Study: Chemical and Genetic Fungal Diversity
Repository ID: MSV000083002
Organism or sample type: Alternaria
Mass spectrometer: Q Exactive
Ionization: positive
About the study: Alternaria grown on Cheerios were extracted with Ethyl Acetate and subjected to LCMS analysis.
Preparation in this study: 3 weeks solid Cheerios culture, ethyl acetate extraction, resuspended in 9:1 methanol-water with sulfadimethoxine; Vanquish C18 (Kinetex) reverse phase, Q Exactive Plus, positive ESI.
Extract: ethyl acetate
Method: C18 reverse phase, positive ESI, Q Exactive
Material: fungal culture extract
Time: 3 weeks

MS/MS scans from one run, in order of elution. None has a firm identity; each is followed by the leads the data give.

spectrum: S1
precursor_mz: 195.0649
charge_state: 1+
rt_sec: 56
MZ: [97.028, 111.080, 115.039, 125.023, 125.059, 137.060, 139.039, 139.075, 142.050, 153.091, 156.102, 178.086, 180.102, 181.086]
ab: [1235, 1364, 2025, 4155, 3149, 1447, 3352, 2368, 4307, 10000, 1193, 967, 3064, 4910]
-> Fragments: 139.075 C8H11O2+, 139.039 C7H7O3+, 125.059 C7H9O2+, 125.023 C6H5O3+. Ion C10H11O4+, likely [M+H]+ of C10H10O4; structure open. Much of the strong signal is not assigned to this ion.

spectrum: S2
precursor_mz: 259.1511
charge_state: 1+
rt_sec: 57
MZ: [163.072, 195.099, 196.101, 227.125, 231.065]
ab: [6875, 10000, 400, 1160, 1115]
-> Losses from the precursor: CH4O to 227.125. Ion C9H19N6O3+, likely [M+H]+ of C9H18N6O3; structure open. This scan alone may not settle the call. Confidence 0.83.
Possible structures for C9H18N6O3 [M+H]+ (probability): COCNc1nc(NCOC)nc(NCOC)n1: 0.37; COCNc1nc(N)nc(N(COC)COC)n1: 0.20; none of these: 0.43

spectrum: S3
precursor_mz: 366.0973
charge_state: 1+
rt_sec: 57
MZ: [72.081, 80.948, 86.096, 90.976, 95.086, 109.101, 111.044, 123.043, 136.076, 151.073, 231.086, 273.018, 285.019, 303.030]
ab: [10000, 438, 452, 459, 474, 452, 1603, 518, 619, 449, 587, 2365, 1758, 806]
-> Low-mass fragments fit 136.076 C8H10NO+, 123.043 C7H7O2+, 111.044 C6H7O2+, 72.081 C4H10N+. Ranked ion formulas (unconfirmed): C15H21NNaO6S+ (score 0.11, explains 89%). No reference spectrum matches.
